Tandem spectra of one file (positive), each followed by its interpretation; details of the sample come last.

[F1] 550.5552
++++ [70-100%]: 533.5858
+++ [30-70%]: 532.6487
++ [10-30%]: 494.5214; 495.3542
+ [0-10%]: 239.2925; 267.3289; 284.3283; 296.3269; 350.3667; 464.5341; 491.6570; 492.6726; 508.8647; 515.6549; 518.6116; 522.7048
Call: Likely inorganic or metal-containing ion. It comes off at 3750 s.

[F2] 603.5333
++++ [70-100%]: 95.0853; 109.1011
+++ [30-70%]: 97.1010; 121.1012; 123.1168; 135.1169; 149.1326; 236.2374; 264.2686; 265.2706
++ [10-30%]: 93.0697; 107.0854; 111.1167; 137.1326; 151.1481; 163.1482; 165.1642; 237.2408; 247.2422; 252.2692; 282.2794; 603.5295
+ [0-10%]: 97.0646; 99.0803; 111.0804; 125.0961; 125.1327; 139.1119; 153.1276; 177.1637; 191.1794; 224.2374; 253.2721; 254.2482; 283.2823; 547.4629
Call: Ion formula probably C39H71O4+. A better scan would help confirm this. It comes off at 3750 s.
Peak assignments: 603.5295 precursor | 247.2422 C18H31+ | 191.1794 C14H23+ | 177.1637 C13H21+ | 165.1642 C12H21+ | 163.1482 C12H19+ | 153.1276 C10H17O+ | 151.1481 C11H19+ | 149.1326 C11H17+ | 139.1119 C9H15O+ | 137.1326 C10H17+ | 135.1169 C10H15+ | 125.1327 C9H17+ | 125.0961 C8H13O+ | 123.1168 C9H15+ | 121.1012 C9H13+ | 111.1167 C8H15+ | 111.0804 C7H11O+ | 109.1011 C8H13+ | 107.0854 C8H11+ | 99.0803 C6H11O+ | 97.1010 C7H13+ | 97.0646 C6H9O+ | 95.0853 C7H11+ | 93.0697 C7H9+

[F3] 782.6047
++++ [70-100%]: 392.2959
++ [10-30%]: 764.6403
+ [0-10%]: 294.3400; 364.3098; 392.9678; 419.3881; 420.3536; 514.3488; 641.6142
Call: Likely formula C45H84NO7P ([M+H]+, ion C45H85NO7P+). Class: Glycerophospholipids. It comes off at 3753 s.
Peak assignments: 392.2959 C27H38NO+

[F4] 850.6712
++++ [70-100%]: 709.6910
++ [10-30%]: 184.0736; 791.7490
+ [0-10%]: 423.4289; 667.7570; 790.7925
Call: Ion formula probably C50H93NO7P+. A better scan would help confirm this. It comes off at 3759 s.

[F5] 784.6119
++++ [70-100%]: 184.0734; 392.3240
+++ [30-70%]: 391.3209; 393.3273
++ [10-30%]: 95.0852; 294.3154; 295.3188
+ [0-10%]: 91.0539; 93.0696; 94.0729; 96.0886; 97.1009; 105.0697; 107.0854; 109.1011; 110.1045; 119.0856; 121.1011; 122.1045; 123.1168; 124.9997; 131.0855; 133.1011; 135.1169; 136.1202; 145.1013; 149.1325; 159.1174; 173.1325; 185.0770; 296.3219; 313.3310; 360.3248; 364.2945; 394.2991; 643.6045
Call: Low-mass fragments fit 135.1169 C10H15+, 121.1011 C9H13+, 109.1011 C8H13+, 107.0854 C8H11+, 95.0852 C7H11+, 93.0696 C7H9+. It comes off at 3764 s.

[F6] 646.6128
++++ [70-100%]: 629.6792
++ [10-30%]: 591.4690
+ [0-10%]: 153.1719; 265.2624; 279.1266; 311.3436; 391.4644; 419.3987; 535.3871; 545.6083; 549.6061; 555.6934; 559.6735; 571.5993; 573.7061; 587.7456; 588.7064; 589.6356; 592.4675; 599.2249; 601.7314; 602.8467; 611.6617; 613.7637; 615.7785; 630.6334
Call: Likely inorganic or metal-containing ion. It comes off at 3788 s.

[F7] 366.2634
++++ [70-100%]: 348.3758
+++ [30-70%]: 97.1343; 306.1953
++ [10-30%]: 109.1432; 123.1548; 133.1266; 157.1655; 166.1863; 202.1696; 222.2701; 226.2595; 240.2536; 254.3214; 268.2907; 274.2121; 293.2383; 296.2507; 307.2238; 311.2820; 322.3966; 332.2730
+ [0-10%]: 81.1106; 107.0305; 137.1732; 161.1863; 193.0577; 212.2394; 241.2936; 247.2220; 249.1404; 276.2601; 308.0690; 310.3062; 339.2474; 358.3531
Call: Ion formula probably C21H36NO4+. A better scan would help confirm this. Much of the strong signal is not assigned to this ion. It comes off at 3790 s.

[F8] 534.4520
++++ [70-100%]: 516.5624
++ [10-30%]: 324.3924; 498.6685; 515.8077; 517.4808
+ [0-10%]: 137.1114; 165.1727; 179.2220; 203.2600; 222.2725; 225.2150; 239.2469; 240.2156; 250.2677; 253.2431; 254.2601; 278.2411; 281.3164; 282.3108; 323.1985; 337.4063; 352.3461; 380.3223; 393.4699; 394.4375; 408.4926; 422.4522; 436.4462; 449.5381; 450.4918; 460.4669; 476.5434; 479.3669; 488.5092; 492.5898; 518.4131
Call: Ion formula C33H60NO4+; adduct and structure open. A better scan would help confirm this. It comes off at 3792 s.

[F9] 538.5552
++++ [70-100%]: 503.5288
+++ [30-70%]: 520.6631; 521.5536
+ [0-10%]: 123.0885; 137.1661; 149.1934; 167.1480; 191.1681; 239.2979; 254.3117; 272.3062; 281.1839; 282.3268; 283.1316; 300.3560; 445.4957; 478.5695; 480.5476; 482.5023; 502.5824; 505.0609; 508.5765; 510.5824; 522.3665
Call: Ion formula probably C35H72NO2+. It comes off at 3793 s.

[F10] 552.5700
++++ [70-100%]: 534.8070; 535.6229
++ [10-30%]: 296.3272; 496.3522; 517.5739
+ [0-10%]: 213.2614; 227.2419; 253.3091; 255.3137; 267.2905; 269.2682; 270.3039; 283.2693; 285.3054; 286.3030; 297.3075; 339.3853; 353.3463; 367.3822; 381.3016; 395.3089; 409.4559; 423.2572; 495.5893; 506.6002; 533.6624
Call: Ion formula probably C36H74NO2+. A better scan would help confirm this. It comes off at 3795 s.

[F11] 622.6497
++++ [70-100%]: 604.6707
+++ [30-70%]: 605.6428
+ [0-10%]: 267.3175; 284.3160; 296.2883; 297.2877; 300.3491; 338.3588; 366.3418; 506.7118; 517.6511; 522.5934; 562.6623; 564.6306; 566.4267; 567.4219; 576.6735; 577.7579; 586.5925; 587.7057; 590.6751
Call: Likely inorganic or metal-containing ion. It comes off at 3796 s.

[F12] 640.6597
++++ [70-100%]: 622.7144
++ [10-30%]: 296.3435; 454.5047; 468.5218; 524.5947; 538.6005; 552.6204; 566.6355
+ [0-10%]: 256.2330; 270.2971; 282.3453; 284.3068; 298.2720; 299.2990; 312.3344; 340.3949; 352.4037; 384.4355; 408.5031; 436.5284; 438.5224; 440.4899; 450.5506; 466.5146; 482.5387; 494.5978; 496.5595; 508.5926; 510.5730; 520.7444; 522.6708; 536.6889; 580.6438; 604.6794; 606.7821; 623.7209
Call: Likely inorganic or metal-containing ion. It comes off at 3810 s.

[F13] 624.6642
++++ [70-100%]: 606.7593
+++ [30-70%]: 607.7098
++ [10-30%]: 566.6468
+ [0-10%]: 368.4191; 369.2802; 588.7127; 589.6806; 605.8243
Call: Ion formula C41H86NO2+; adduct and structure open. A better scan would help confirm this. It comes off at 3813 s.

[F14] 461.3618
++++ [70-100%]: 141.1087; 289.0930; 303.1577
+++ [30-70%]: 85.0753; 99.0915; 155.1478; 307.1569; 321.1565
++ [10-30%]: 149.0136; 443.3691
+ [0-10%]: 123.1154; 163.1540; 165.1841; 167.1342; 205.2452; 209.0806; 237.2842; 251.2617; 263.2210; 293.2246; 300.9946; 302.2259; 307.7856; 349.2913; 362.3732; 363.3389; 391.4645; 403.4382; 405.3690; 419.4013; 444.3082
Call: Ion formula C29H49O4+; adduct and structure open. A better scan would help confirm this. Much of the strong signal is not assigned to this ion. It comes off at 3814 s.

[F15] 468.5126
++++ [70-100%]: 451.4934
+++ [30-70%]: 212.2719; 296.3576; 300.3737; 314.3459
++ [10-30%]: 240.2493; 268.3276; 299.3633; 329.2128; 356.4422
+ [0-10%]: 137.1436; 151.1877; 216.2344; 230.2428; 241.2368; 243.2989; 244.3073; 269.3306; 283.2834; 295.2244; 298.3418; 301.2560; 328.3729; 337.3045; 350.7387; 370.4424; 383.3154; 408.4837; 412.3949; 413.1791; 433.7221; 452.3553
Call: Ion formula probably C31H66NO+. A better scan would help confirm this. Much of the strong signal is not assigned to this ion. It comes off at 3816 s.

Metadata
Sample origin: Homo sapiens
Mass spectrometer: LTQ Orbitrap Velos
Time: 48 h
Method: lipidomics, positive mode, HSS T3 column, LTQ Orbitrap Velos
Extract: MPLEx chloroform phase (lipids)
Treatment: mock infection
Material: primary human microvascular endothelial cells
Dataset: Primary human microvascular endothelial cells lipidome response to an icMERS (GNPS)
